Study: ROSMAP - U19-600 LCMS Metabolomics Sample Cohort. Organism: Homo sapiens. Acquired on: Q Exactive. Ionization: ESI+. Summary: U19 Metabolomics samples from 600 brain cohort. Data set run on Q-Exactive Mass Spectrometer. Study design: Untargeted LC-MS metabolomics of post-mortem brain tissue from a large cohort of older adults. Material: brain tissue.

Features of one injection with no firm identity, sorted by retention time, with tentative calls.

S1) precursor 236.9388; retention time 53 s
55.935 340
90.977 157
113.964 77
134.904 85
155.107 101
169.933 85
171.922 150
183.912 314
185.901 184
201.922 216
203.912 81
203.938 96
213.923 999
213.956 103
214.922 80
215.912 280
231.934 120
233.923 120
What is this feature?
Reads as inorganic or metal-containing ion. Estimated probability 0.80.

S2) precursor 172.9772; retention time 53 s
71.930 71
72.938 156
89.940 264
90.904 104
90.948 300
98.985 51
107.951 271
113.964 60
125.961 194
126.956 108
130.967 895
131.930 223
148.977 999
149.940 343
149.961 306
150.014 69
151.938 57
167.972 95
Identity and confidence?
Reads as inorganic or metal-containing ion. Estimated probability 0.80.

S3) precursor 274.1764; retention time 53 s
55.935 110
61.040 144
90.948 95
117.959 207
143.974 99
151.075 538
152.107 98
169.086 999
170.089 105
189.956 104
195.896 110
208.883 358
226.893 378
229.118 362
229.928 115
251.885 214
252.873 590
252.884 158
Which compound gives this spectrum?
Ion formula C12H24N3O4+; adduct and structure open. A better scan would help confirm this. Much of the strong signal is not assigned to this ion.

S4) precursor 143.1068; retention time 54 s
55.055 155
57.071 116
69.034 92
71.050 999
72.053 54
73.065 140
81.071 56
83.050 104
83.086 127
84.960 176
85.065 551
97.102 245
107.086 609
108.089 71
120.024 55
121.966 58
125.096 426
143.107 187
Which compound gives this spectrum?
Likely formula C8H14O2 ([M+H]+, ion C8H15O2+). Estimated probability 0.89.
Annotated peaks: 55.055: C4H7+ (C4H8O2 lost); 57.071: C4H9+ (C4H6O2 lost); 69.034: C4H5O+ (C4H10O lost); 71.050: C4H7O+ (C4H8O lost); 73.065: C4H9O+ (C4H6O lost); 81.071: C6H9+ (C2H6O2 lost); 83.050: C5H7O+ (C3H8O lost); 83.086: C6H11+ (C2H4O2 lost); 85.065: C5H9O+ (C3H6O lost); 97.102: C7H13+ (CH2O2 lost); 107.086: C8H11+ (2 H2O lost); 125.096: C8H13O+ (H2O lost); 143.107: C8H15O2+ (precursor)

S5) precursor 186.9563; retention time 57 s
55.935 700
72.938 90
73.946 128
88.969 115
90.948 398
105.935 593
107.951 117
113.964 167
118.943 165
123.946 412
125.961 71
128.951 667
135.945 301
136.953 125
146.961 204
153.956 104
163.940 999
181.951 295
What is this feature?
Reads as inorganic or metal-containing ion. Estimated probability 0.80.

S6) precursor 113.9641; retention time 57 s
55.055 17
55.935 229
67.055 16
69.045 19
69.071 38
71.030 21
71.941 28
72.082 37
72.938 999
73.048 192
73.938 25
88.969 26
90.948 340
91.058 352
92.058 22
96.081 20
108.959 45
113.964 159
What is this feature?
Probably not a sample metabolite as such: iron adduct ion, FeC2H4NO+. Estimated probability 0.97.

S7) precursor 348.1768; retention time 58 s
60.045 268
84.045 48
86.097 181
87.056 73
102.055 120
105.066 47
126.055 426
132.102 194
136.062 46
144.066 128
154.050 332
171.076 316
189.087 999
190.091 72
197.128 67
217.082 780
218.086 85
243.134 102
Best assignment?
Tentatively Ser-Glu-Ile, CCC(C)C(NC(=O)C(CCC(=O)O)NC(=O)C(N)CO)C(=O)O or a related isomer (C14H25N3O7, [M+H]+). Likely class: Carboxylic acids and derivatives. Estimated probability 0.52.
Chance of each structure for C14H25N3O7 [M+H]+: Ser-Glu-Leu, CC(C)CC(NC(=O)C(CCC(=O)O)NC(=O)C(N)CO)C(=O)O (0.24); Ser-Glu-Ile, CCC(C)C(NC(=O)C(CCC(=O)O)NC(=O)C(N)CO)C(=O)O (0.07); not listed (0.69)
Annotated peaks: 60.045: C2H6NO+; 84.045: C4H6NO+; 86.097: C5H12N+; 87.056: C3H7N2O+; 102.055: C4H8NO2+; 105.066: C3H9N2O2+; 126.055: C6H8NO2+; 132.102: C6H14NO2+; 136.062: C4H10NO4+; 144.066: C6H10NO3+; 154.050: C7H8NO3+; 171.076: C7H11N2O3+; 189.087: C7H13N2O4+; 197.128: C10H17N2O2+; 217.082: C8H13N2O5+; 243.134: C11H19N2O4+

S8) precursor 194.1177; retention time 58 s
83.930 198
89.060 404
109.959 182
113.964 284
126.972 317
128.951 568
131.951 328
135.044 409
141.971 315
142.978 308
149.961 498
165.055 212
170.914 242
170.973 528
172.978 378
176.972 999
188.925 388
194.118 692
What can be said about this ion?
Reads as inorganic or metal-containing ion. Estimated probability 0.80.

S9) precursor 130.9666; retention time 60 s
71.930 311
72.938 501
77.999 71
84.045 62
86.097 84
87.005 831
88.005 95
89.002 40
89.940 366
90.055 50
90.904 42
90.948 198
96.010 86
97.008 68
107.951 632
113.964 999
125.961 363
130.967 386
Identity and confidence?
Probably not a sample metabolite as such: iron adduct ion, FeC2H5NO2+. Estimated probability 0.97.

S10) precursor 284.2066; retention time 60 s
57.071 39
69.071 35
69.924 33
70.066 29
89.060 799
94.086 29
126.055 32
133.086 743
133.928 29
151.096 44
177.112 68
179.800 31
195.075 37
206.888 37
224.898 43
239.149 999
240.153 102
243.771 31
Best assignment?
Tentatively 3,6,9,12,15-Pentaoxaheptadecan-1-ol, CCOCCOCCOCCOCCOCCO (C12H26O6, [M+NH4]+). Likely class: Organooxygen compounds. Estimated probability 0.53.
Chance of each structure for C12H26O6 [M+NH4]+: 3,6,9,12,15-Pentaoxaheptadecan-1-ol, CCOCCOCCOCCOCCOCCO (0.53); not listed (0.47)
Annotated peaks: 89.060: C4H9O2+; 133.086: C6H13O3+; 151.096: C6H15O4+; 239.149: C10H23O6+ (C2H7N lost)

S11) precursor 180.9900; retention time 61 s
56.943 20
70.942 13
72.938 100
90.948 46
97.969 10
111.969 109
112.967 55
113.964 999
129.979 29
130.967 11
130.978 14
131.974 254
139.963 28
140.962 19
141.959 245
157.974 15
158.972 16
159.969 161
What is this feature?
Reads as inorganic or metal-containing ion. Estimated probability 0.80.

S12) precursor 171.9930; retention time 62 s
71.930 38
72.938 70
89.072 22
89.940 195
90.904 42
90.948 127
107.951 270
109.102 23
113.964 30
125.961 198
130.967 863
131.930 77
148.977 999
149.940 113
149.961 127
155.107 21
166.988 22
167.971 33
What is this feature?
Reads as inorganic or metal-containing ion. Estimated probability 0.80.

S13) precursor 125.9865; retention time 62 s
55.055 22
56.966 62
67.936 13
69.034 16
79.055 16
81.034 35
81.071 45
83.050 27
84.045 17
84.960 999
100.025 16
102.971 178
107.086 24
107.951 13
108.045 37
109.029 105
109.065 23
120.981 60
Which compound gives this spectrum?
Probably not a sample metabolite as such: calcium adduct ion, CaC3H4NO2+. Estimated probability 0.65.

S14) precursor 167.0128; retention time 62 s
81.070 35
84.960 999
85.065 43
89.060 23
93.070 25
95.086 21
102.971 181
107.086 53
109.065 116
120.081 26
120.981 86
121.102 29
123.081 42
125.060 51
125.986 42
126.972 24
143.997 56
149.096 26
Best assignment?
Reads as inorganic or metal-containing ion. Estimated probability 0.80.

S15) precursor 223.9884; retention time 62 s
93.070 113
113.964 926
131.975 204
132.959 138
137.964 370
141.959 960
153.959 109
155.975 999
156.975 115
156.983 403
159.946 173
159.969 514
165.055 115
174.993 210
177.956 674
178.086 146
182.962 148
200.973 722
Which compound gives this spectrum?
Reads as inorganic or metal-containing ion. Estimated probability 0.80.
